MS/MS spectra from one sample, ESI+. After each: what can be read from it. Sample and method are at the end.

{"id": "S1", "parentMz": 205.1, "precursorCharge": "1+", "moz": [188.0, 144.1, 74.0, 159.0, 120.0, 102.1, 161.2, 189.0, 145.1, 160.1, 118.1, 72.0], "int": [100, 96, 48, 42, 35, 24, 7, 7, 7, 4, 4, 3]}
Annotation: Tentative composition C7H13N2O5+. This spectrum alone may not be enough to confirm it. Retention time: 688 s. Collision energy 35.

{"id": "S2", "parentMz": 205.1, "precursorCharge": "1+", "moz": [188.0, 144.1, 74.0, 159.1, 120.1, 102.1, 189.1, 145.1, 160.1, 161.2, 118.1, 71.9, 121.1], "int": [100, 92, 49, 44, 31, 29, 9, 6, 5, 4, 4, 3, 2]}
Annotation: Tentative composition C7H13N2O5+. This spectrum alone may not be enough to confirm it. Retention time: 690 s. Collision energy 35.

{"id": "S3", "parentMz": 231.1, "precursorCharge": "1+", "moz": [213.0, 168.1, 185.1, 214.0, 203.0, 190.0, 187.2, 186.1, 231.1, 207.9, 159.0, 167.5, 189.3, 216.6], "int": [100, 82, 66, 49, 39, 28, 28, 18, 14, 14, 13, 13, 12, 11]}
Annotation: Tentative composition C14H15OS+. This spectrum alone may not be enough to confirm it. Retention time: 690 s. Collision energy 35.

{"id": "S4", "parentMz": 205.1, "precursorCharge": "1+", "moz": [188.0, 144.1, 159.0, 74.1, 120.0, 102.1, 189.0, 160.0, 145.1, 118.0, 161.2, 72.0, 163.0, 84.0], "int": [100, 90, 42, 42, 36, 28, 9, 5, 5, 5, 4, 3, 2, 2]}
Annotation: Tentative composition C7H13N2O5+. This spectrum alone may not be enough to confirm it. Retention time: 692 s. Collision energy 35.

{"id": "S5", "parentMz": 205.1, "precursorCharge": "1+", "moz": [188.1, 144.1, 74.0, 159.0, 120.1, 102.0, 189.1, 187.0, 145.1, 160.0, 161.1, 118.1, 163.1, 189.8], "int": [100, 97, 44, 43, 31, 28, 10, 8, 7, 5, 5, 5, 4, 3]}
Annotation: Tentative composition C7H13N2O5+. This spectrum alone may not be enough to confirm it. Retention time: 694 s. Collision energy 35.

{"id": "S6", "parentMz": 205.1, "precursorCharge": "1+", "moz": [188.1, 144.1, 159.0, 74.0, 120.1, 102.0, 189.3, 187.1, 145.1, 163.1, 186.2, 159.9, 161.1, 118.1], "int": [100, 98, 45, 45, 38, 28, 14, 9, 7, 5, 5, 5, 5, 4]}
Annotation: Tentative composition C7H13N2O5+. This spectrum alone may not be enough to confirm it. Retention time: 695 s. Collision energy 35.

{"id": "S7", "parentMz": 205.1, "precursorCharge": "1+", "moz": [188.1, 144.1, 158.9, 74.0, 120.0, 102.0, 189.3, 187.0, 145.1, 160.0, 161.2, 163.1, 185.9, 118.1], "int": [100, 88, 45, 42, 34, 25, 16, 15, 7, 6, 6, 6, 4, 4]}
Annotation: Tentative composition C7H13N2O5+. This spectrum alone may not be enough to confirm it. Retention time: 697 s. Collision energy 35.

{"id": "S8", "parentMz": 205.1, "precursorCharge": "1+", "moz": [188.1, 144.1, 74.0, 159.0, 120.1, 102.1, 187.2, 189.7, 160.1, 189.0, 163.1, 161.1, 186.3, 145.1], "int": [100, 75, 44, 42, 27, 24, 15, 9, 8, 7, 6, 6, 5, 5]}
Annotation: Tentative composition C7H13N2O5+. This spectrum alone may not be enough to confirm it. Retention time: 699 s. Collision energy 35.

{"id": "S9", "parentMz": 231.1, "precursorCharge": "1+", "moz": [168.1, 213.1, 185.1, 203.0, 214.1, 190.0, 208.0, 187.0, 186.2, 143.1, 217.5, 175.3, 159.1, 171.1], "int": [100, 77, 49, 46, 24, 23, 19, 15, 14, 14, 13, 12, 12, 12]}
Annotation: Tentative composition C9H12N4NaO2+. This spectrum alone may not be enough to confirm it. Retention time: 700 s. Collision energy 35.

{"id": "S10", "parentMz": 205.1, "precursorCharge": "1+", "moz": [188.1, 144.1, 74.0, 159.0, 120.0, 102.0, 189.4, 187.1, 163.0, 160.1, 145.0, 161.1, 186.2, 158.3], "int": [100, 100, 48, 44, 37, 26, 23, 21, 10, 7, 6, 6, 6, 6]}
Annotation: Tentative composition C10H14NaO3+. This spectrum alone may not be enough to confirm it. Retention time: 701 s. Collision energy 35.

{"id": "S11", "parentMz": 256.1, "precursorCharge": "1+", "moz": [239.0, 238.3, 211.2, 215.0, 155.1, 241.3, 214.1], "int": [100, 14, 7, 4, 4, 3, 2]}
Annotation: Tentative composition C9H22NO7+. This spectrum alone may not be enough to confirm it. Retention time: 704 s. Collision energy 35.

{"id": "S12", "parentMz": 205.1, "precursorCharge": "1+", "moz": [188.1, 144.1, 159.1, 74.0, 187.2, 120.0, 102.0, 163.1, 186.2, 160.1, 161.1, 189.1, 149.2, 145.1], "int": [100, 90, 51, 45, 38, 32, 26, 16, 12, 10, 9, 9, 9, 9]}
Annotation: Tentative composition C7H13N2O5+. This spectrum alone may not be enough to confirm it. Retention time: 705 s. Collision energy 35.

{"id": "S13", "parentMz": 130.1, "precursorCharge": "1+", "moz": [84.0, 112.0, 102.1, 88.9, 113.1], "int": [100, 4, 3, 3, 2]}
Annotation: Tentative composition C5H8NO3+. This spectrum alone may not be enough to confirm it. Retention time: 706 s. Collision energy 35.

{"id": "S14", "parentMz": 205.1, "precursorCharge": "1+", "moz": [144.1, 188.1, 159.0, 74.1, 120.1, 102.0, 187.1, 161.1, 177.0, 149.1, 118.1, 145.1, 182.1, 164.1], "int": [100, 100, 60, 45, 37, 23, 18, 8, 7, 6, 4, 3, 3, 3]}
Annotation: Tentative composition C7H13N2O5+. This spectrum alone may not be enough to confirm it. Retention time: 708 s. Collision energy 35.

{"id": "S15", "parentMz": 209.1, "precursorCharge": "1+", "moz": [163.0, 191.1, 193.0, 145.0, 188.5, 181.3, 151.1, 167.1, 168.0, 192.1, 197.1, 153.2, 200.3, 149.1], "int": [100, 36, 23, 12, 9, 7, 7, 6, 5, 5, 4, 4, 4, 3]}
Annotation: Tentative composition C9H13N4O2+. This spectrum alone may not be enough to confirm it. Retention time: 711 s. Collision energy 35.

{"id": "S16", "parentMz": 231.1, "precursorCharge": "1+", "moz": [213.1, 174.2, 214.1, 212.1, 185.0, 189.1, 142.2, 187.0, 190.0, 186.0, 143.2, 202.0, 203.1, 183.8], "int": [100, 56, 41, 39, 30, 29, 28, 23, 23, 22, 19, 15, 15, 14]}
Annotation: Tentative composition C14H15OS+. This spectrum alone may not be enough to confirm it. Retention time: 712 s. Collision energy 35.

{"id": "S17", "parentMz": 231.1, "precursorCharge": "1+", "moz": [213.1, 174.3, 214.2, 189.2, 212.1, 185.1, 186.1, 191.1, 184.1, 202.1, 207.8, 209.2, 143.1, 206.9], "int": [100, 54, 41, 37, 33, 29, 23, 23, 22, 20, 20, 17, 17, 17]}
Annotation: Tentative composition C14H15OS+. This spectrum alone may not be enough to confirm it. Retention time: 714 s. Collision energy 35.

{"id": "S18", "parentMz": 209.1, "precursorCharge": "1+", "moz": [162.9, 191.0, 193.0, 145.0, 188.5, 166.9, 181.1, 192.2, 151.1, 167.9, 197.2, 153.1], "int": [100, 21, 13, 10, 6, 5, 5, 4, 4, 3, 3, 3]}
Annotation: Tentative composition C9H13N4O2+. This spectrum alone may not be enough to confirm it. Retention time: 715 s. Collision energy 35.

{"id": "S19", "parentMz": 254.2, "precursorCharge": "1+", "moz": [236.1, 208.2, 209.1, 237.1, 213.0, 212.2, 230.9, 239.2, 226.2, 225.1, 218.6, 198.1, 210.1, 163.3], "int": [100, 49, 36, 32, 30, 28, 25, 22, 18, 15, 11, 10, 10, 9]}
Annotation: Tentative composition C11H20N5O2+. This spectrum alone may not be enough to confirm it. Retention time: 717 s. Collision energy 35.

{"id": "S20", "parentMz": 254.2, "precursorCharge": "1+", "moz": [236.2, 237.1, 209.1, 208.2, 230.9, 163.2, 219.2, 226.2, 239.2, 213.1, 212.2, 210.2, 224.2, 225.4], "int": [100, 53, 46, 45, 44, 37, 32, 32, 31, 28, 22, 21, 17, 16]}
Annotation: Tentative composition C10H24NO6+. This spectrum alone may not be enough to confirm it. Retention time: 719 s. Collision energy 35.

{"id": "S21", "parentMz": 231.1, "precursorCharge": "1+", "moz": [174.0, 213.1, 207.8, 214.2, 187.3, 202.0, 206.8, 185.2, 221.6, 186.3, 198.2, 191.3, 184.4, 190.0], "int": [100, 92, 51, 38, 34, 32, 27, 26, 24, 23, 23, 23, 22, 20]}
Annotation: Tentative composition C14H15OS+. This spectrum alone may not be enough to confirm it. Retention time: 720 s. Collision energy 35.

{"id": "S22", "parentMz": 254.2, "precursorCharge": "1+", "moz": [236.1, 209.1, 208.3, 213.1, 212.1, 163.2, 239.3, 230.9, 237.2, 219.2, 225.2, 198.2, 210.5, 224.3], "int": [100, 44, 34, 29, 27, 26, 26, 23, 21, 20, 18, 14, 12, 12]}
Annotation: Tentative composition C10H24NO6+. This spectrum alone may not be enough to confirm it. Retention time: 721 s. Collision energy 35.

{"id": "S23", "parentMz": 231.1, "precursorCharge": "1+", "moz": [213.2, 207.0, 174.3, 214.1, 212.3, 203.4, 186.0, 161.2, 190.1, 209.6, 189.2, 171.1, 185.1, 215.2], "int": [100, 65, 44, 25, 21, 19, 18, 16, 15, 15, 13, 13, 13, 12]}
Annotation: Tentative composition C14H15OS+. This spectrum alone may not be enough to confirm it. Retention time: 723 s. Collision energy 35.

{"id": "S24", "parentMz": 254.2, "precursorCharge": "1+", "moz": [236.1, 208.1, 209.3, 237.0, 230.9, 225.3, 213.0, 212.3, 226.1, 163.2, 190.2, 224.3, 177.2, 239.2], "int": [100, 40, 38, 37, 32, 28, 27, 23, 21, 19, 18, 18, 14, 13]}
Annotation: Tentative composition C10H24NO6+. This spectrum alone may not be enough to confirm it. Retention time: 724 s. Collision energy 35.

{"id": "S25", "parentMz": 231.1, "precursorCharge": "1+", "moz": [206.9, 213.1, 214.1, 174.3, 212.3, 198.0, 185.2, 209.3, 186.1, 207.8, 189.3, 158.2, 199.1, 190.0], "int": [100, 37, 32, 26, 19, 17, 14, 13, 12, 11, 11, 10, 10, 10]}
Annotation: Tentative composition C14H15OS+. This spectrum alone may not be enough to confirm it. Retention time: 725 s. Collision energy 35.

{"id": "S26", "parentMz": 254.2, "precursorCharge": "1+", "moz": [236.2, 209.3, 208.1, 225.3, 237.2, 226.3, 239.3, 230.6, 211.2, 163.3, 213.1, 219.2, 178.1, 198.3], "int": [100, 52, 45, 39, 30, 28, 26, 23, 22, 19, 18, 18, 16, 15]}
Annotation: Tentative composition C11H20N5O2+. This spectrum alone may not be enough to confirm it. Retention time: 726 s. Collision energy 35.

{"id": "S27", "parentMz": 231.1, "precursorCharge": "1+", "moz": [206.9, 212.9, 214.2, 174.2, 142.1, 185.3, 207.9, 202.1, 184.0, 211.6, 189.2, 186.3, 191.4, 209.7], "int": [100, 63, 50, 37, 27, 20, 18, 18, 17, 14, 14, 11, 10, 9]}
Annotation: Tentative composition C14H15OS+. This spectrum alone may not be enough to confirm it. Retention time: 727 s. Collision energy 35.

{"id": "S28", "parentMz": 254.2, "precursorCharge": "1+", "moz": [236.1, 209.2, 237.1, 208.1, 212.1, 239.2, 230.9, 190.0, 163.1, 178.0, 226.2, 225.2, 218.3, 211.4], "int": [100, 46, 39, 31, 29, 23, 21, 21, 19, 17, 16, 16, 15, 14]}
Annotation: Tentative composition C10H24NO6+. This spectrum alone may not be enough to confirm it. Retention time: 728 s. Collision energy 35.

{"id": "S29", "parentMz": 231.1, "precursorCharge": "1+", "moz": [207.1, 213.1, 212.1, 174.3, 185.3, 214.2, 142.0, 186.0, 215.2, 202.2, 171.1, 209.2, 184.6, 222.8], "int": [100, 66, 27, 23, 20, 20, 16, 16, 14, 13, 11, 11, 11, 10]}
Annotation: Tentative composition C14H15OS+. This spectrum alone may not be enough to confirm it. Retention time: 729 s. Collision energy 35.

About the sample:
Listed for the study as a whole: Medicago truncatula, blank sample
Instrument: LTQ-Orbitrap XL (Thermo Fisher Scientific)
Sample metadata: tissue: shoot; cultivar: Jemalong A17; organism: Medicago truncatula
Title: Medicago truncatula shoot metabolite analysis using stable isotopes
